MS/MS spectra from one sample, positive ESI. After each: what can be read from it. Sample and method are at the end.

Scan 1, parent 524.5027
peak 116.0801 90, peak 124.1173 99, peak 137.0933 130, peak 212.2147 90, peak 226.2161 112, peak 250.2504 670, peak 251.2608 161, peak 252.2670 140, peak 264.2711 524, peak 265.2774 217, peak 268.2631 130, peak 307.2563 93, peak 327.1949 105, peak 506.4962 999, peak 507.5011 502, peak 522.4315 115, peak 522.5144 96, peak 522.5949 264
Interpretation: The ion is C33H66NO3+. A better scan would help confirm this. Retention time: 577 s.

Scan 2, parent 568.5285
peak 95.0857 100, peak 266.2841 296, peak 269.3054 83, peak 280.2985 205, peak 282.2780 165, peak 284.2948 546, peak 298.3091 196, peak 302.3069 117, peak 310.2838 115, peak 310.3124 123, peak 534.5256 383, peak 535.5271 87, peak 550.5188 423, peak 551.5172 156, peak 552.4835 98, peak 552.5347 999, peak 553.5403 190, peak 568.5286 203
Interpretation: Ion formula probably C35H70NO4+. A better scan would help confirm this. Retention time: 578 s.

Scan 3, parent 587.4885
peak 149.1271 47, peak 161.1307 34, peak 199.1723 115, peak 209.1552 33, peak 227.1995 742 <C14H27O2+>, peak 228.2057 125, peak 232.1324 34, peak 245.2406 37, peak 246.1383 35, peak 255.2319 999 <C16H31O2+>, peak 256.2330 214, peak 283.2654 81, peak 313.3271 46, peak 359.2801 35, peak 366.2811 35, peak 558.0160 50, peak 584.5599 48, peak 585.3990 57
Interpretation: Ion formula probably C34H67O7+. A better scan would help confirm this. Retention time: 580 s.

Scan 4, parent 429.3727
peak 97.0991 33, peak 137.0945 39 <C9H13O+>, peak 149.0955 71 <C10H13O+>, peak 149.1324 42 <C11H17+>, peak 160.0900 28, peak 163.1135 78, peak 164.0818 114 <C10H12O2+•>, peak 165.0902 872 <C10H13O2+>, peak 166.0921 78, peak 175.1116 40 <C12H15O+>, peak 177.0872 109, peak 191.1061 64 <C12H15O2+>, peak 205.1223 91 <C13H17O2+>, peak 219.1359 57 <C14H19O2+>, peak 233.1499 27, peak 275.2014 28, peak 427.3058 82, peak 429.3720 999 <precursor>
Interpretation: Ion C29H49O2+, likely [M+H]+ of C29H48O2; structure open. Class: Prenol lipids. Retention time: 581 s.
Candidates for C29H48O2 [M+H]+, with the chance of each: C=C(C)CCCC(C)CCCC(C)CCCC1(C)CCc2c(C)c(O)c(C)c(C)c2O1 0.30; C=C(C)C(CCC(C)CCCC(C)C)CCC1(C)CCc2c(C)c(O)c(C)c(C)c2O1 0.03; not listed 0.67

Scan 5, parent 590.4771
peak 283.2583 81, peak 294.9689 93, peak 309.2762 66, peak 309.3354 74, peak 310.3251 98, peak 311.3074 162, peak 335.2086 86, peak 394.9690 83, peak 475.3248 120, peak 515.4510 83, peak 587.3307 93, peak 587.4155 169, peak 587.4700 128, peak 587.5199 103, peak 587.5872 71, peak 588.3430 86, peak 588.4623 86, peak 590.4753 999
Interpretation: Ion formula probably C36H64NO5+. A better scan would help confirm this. Retention time: 585 s.

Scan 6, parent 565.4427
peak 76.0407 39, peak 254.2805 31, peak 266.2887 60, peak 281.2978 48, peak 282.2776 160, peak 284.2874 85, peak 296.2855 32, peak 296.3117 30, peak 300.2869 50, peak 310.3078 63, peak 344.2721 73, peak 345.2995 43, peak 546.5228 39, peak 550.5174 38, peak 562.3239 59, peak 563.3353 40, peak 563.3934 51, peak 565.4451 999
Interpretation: Ion formula probably C32H62NaO6+. This ion alone may not settle the call. Retention time: 585 s.

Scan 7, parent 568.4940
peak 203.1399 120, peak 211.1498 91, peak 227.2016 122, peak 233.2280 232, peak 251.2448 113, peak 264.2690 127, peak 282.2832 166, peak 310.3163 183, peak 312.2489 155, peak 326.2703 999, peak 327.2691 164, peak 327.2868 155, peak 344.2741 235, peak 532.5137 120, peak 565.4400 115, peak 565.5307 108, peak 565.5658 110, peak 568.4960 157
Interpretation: Ion formula probably C34H66NO5+. A better scan would help confirm this. Retention time: 588 s.

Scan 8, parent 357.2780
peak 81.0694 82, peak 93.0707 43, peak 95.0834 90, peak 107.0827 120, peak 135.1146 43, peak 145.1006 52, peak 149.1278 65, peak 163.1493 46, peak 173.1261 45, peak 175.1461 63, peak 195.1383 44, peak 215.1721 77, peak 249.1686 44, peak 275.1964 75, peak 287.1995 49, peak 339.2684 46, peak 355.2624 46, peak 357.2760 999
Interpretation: Ion formula probably C24H37O2+. Retention time: 589 s.

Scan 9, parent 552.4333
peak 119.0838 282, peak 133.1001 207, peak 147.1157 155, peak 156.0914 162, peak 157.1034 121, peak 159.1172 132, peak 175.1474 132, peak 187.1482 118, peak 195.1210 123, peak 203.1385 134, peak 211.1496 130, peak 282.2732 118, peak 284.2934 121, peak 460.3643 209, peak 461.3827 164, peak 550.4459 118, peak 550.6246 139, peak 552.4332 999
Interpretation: Low-mass fragments fit 159.1172 C12H15+. No confident formula. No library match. Retention time: 590 s.

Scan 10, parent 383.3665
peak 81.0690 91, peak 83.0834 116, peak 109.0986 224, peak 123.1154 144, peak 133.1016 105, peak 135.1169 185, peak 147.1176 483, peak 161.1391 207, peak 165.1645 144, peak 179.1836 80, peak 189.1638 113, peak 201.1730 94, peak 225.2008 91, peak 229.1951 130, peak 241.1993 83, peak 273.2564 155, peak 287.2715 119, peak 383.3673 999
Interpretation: The ion is C28H47+. Retention time: 594 s.

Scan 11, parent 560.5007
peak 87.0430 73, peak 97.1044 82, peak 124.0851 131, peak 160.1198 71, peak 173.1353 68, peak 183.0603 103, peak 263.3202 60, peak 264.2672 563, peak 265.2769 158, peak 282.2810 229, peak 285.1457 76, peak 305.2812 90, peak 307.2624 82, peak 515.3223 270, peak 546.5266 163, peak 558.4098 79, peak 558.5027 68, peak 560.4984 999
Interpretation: The ion is C34H67NNaO3+. This ion alone may not settle the call. Retention time: 595 s.

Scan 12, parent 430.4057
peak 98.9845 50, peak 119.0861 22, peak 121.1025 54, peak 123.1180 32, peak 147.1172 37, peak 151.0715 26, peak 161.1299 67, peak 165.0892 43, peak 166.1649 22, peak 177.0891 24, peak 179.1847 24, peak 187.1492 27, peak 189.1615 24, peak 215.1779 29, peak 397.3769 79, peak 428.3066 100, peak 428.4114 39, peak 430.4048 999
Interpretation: Ion formula probably C29H52NO+. A better scan would help confirm this. Retention time: 597 s.

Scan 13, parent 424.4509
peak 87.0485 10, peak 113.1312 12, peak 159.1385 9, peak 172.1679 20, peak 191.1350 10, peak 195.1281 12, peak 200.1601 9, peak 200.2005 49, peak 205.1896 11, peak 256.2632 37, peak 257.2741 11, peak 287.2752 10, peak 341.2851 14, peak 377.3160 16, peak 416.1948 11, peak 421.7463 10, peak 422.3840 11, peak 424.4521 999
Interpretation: Ion formula probably C28H58NO+. Retention time: 598 s.

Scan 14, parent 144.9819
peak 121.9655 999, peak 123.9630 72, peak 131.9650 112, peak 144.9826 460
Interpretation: Likely inorganic or metal-containing ion. Retention time: 601 s.

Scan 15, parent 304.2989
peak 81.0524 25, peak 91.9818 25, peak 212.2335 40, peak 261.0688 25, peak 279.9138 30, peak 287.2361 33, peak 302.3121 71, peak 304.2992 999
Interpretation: Ion formula probably C21H38N+. Retention time: 602 s.

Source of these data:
Sample origin: Homo sapiens
Mass spectrometer: maXis
Study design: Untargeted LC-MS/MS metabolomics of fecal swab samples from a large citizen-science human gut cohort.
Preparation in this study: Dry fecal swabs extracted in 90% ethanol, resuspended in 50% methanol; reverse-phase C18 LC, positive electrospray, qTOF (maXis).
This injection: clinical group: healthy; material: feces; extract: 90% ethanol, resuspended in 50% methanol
Data set: AmericanGut3K dataset
Repository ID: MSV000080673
